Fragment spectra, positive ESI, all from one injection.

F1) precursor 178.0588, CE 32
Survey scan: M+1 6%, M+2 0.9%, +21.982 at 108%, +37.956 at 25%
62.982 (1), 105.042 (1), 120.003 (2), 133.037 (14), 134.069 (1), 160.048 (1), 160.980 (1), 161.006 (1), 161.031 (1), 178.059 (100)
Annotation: Precursor loses CH3NO to 133.037. Likely histidine, NC(Cc1c[nH]cn1)C(=O)O (C6H9N3O2, [M+Na]+). Likely class: Carboxylic acids and derivatives. Elutes at 36 s.
Structure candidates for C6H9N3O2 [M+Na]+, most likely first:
- histidine, NC(Cc1c[nH]cn1)C(=O)O: 0.82
- NC(Cc1cn2n1C2)C(=O)O: 0.05
- 2-amino-3-(4H-pyrazol-3-yl)propanoic acid, NC(CC1=NN=CC1)C(=O)O: 0.03
- something else: 0.10

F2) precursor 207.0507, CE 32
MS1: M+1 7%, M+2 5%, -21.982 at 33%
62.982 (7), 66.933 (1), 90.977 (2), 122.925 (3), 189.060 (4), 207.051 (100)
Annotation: Ion formula C6H13KN2NaO2+; adduct and structure open. This ion alone may not settle the call. Elutes at 35 s.

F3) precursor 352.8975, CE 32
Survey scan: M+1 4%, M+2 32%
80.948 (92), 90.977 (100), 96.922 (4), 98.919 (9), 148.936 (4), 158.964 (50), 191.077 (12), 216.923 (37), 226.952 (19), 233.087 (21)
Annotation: Likely inorganic or metal-containing ion. Elutes at 36 s.

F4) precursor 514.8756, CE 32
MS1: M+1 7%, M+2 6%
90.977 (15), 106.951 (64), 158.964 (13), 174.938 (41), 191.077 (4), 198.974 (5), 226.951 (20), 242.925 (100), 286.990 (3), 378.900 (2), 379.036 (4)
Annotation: Likely inorganic or metal-containing ion. Elutes at 35 s.

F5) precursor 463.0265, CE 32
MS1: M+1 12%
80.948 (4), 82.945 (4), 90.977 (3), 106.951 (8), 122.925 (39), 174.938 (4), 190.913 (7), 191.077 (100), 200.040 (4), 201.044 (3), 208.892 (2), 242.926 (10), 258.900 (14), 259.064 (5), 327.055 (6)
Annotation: Likely inorganic or metal-containing ion. This scan alone may not settle the call. Elutes at 36 s.

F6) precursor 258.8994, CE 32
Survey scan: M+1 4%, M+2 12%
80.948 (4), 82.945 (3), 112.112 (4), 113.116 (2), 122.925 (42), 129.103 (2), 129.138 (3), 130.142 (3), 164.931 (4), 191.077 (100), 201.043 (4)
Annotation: Probably not a sample metabolite as such: salt cluster ion, C3HO4F3NaK2+. This scan alone may not settle the call. Elutes at 36 s.

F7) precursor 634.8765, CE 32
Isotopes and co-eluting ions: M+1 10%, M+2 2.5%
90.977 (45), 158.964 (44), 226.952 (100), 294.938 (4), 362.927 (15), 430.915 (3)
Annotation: Likely inorganic or metal-containing ion. Elutes at 35 s.

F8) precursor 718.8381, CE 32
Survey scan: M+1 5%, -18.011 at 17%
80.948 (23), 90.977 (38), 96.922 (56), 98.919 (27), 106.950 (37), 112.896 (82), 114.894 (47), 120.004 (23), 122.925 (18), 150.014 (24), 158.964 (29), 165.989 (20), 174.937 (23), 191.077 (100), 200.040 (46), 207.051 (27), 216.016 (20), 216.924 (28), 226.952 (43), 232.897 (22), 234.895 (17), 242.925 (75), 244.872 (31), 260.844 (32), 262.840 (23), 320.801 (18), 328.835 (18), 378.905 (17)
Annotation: Probably not a sample metabolite as such: salt cluster ion, C10H10O20Na10K+. This scan alone may not settle the call. Elutes at 36 s.

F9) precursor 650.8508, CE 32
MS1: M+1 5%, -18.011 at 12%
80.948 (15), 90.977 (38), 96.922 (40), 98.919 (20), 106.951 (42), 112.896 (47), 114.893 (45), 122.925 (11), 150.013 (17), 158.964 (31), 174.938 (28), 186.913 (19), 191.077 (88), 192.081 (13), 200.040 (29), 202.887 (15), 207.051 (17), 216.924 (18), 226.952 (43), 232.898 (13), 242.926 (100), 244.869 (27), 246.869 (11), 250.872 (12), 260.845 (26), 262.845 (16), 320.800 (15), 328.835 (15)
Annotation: Likely inorganic or metal-containing ion. Elutes at 36 s.

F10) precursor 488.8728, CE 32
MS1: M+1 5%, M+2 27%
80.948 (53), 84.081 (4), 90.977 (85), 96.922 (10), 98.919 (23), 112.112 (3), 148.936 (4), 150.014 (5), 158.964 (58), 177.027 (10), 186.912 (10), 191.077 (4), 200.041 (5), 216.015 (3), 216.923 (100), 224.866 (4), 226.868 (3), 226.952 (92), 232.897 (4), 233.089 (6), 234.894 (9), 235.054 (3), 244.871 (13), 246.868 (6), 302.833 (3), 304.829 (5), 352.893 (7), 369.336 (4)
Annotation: Likely inorganic or metal-containing ion. Elutes at 36 s.

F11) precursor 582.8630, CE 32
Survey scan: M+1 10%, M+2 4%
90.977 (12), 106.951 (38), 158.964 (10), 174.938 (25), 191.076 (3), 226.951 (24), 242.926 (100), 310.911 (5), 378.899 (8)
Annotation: Likely inorganic or metal-containing ion. Elutes at 35 s.

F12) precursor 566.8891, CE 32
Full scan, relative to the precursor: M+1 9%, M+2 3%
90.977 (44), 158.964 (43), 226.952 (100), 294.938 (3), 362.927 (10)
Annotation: Likely inorganic or metal-containing ion. Elutes at 35 s.

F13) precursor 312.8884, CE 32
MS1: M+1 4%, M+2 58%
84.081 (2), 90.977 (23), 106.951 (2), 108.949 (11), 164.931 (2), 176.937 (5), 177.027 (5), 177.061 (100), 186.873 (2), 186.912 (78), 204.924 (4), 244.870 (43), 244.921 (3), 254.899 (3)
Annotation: Likely inorganic or metal-containing ion. Elutes at 35 s.

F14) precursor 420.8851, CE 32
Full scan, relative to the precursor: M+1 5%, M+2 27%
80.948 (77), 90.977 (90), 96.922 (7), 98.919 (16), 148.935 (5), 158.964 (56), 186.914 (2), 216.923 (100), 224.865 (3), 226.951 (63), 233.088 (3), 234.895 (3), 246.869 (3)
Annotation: Likely inorganic or metal-containing ion. Elutes at 36 s.

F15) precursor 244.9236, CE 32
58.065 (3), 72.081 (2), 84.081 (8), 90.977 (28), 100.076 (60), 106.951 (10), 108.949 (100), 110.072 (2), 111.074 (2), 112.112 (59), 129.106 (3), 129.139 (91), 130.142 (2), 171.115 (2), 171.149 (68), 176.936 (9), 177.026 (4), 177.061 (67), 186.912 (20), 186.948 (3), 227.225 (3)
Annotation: Formula: undetermined. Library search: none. The spectrum may be mixed. Elutes at 35 s.

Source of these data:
Organism or sample type: Homo sapiens
Acquired on: Thermo Q Exactive HF-X Orbitrap
Material: seminal plasma
Birth outcome: Not-live birth
Clinical group: low semen quality
Run details: seminal quality: LSQ; chromatography: Reversed phase; Acquity UPLC HSS T3 C18 (100 x 2.1mm, 1.8um)
Title: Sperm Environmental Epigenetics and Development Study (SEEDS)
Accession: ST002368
